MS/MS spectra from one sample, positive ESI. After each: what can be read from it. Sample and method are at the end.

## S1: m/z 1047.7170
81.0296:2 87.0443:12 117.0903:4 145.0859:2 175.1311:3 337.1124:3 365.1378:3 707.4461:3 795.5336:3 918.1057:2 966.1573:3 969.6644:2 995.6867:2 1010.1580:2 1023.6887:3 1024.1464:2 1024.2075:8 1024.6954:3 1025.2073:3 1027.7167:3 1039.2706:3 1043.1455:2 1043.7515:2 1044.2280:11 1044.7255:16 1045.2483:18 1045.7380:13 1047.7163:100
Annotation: Small ions: 145.0859 C7H13O3+, 87.0443 C4H7O2+. Formula: undetermined. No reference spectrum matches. RT 10.5 min.

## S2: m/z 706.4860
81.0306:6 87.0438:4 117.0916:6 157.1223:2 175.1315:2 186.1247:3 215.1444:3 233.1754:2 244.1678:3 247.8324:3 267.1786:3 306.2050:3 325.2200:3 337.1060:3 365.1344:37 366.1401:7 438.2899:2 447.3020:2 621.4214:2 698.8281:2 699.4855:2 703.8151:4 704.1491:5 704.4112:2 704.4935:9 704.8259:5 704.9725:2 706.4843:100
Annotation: Small ions: 157.1223 C9H17O2+, 117.0916 C6H13O2+, 87.0438 C4H7O2+. Formula: undetermined. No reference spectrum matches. RT 10.5 min.

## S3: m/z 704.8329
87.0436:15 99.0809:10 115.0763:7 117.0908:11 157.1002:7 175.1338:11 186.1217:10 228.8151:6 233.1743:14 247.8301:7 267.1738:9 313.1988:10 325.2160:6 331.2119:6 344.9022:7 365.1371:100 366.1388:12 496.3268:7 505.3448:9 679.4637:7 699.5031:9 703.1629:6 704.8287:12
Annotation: Small ions: 157.1002 C12H13+, 99.0809 C6H11O+, 87.0436 C4H7O2+. Formula: undetermined. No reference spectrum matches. RT 10.6 min.

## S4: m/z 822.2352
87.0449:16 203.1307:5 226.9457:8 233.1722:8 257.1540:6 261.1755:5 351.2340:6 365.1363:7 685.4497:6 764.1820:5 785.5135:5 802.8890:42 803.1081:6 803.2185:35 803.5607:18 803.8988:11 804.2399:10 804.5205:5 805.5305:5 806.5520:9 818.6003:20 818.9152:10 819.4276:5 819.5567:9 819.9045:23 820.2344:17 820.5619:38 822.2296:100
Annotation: Small ions: 87.0449 C4H7O2+. Formula: undetermined. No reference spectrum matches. RT 10.6 min.

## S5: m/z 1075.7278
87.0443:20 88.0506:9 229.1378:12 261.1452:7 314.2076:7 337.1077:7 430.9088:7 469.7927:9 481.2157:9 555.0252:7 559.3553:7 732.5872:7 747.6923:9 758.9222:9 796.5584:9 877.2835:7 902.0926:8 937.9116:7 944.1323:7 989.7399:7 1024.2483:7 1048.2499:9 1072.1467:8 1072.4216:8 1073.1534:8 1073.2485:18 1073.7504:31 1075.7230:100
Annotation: Small ions: 87.0443 C4H7O2+. Formula: undetermined. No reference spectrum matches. RT 10.6 min.

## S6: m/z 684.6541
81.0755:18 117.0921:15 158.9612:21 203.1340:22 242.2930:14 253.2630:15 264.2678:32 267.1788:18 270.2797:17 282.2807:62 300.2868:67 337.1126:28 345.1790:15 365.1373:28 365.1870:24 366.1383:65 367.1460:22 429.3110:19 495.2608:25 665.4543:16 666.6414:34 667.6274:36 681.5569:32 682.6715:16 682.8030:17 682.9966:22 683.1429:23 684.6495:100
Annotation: Tentative composition C42H86NO5+. This scan alone may not settle the call. RT 10.8 min.

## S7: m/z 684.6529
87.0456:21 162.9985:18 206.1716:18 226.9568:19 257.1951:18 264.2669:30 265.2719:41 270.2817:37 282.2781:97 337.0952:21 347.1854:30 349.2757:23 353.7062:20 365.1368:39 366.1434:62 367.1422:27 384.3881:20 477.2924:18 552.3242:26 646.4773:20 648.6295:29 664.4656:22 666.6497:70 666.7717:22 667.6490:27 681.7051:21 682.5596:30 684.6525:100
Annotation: The ion is C42H86NO5+. This scan alone may not settle the call. RT 10.8 min.

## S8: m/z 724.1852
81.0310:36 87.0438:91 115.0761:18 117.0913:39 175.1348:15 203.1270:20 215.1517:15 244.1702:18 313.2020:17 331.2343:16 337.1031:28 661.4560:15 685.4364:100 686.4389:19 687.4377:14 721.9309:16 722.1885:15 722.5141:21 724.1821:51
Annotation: Small ions: 117.0913 C6H13O2+, 115.0761 C6H11O2+, 87.0438 C4H7O2+. Formula: undetermined. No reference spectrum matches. RT 10.8 min.

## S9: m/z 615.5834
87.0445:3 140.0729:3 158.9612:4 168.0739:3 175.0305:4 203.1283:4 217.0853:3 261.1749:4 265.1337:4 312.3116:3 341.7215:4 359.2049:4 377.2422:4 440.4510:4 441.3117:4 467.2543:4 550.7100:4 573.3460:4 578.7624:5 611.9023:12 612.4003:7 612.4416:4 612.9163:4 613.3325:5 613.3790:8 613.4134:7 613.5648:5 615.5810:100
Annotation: Tentative composition C38H76N2NaO2+. Another ion of the same compound would help confirm this. RT 10.8 min.

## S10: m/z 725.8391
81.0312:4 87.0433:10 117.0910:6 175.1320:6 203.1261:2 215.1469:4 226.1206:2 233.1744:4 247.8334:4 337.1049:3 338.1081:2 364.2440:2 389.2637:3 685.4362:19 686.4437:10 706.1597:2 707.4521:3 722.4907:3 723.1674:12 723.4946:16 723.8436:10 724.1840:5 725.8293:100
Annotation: Small ions: 117.0910 C6H13O2+, 87.0433 C4H7O2+. Formula: undetermined. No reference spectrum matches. RT 10.8 min.

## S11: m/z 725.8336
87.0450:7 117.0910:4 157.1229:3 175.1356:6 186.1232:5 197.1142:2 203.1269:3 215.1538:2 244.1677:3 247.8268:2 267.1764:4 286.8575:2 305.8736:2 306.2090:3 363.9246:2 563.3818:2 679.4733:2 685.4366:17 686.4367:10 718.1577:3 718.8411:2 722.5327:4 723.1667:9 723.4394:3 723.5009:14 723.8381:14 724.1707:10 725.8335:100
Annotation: Small ions: 157.1229 C9H17O2+, 117.0910 C6H13O2+. Formula: undetermined. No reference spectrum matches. RT 10.8 min.

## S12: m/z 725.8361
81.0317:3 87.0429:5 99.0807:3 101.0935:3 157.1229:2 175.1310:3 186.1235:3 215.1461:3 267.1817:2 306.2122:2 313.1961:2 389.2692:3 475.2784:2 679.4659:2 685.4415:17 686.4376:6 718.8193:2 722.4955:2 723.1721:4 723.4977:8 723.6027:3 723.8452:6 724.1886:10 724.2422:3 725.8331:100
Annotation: Small ions: 157.1229 C9H17O2+, 99.0807 C6H11O+. Formula: undetermined. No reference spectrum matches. RT 10.8 min.

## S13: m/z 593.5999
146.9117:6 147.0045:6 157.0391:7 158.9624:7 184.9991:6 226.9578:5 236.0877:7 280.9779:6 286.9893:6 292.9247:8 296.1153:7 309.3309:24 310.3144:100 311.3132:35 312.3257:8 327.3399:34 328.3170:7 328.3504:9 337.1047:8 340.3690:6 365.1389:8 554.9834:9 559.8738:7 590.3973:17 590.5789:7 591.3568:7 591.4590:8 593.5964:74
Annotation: The ion is C38H77N2O2+. This scan alone may not settle the call. Much of the strong signal is not assigned to this ion. RT 10.8 min.

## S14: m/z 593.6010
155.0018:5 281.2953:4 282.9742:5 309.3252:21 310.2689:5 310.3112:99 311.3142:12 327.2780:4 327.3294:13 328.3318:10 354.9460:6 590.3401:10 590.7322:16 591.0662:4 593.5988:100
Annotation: Tentatively CCCCCCCCCCCCCCCCCC(=O)NCCNC(=O)CCCCCCCCCCCCCCCCC or a related isomer (C38H76N2O2, [M+H]+). This scan alone may not settle the call. RT 10.9 min.
Peak formulas, by exact mass: 281.2953 C18H37N2+; 309.3252 C20H41N2+; 310.3112 C20H40NO+; 593.5988 precursor
Structure candidates for C38H76N2O2 [M+H]+, most likely first: 0.62 CCCCCCCCCCCCCCCCCC(=O)NCCNC(=O)CCCCCCCCCCCCCCCCC; 0.07 CC(C)CCCCCCCCCCCCCCC(=O)NCCNC(=O)CCCCCCCCCCCCCCC(C)C; 0.31 none of these

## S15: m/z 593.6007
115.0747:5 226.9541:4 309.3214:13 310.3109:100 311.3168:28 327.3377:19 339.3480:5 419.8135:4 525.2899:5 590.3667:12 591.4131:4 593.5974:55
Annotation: Tentatively CCCCCCCCCCCCCCCCCC(=O)NCCNC(=O)CCCCCCCCCCCCCCCCC or a related isomer (C38H76N2O2, [M+H]+). This scan alone may not settle the call. RT 10.9 min.
Peak formulas, by exact mass: 115.0747 C6H11O2+; 310.3109 C20H40NO+; 327.3377 C20H43N2O+; 593.5974 precursor
Structure candidates for C38H76N2O2 [M+H]+, most likely first: 0.62 CCCCCCCCCCCCCCCCCC(=O)NCCNC(=O)CCCCCCCCCCCCCCCCC; 0.07 CC(C)CCCCCCCCCCCCCCC(=O)NCCNC(=O)CCCCCCCCCCCCCCC(C)C; 0.31 none of these

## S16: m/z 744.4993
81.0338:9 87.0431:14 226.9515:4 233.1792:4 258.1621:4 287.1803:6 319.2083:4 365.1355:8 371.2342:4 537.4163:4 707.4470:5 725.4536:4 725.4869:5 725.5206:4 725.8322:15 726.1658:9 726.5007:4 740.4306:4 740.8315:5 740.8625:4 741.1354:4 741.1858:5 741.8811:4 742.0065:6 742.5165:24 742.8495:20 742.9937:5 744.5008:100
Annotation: Small ions: 87.0431 C4H7O2+, 81.0338 C5H5O+. Formula: undetermined. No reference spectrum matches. RT 10.9 min.

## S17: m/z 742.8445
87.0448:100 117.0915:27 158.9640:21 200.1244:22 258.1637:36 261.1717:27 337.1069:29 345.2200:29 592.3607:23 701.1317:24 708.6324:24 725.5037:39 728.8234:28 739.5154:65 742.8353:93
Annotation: Small ions: 117.0915 C6H13O2+, 87.0448 C4H7O2+. Formula: undetermined. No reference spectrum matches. RT 10.9 min.

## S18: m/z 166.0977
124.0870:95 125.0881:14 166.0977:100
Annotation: C8H12N3O+; most likely C8H11N3O as [M+H]+. No structure assigned. This scan alone may not settle the call. RT 11.0 min.
Peak formulas, by exact mass: 124.0870 C6H10N3+ (loss of C2H2O); 166.0977 precursor

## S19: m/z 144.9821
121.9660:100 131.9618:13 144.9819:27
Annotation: Likely inorganic or metal-containing ion. RT 11.0 min.

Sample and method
Species: Homo sapiens
MS platform: maXis
This injection: material: feces
Title: Danone fermentation study
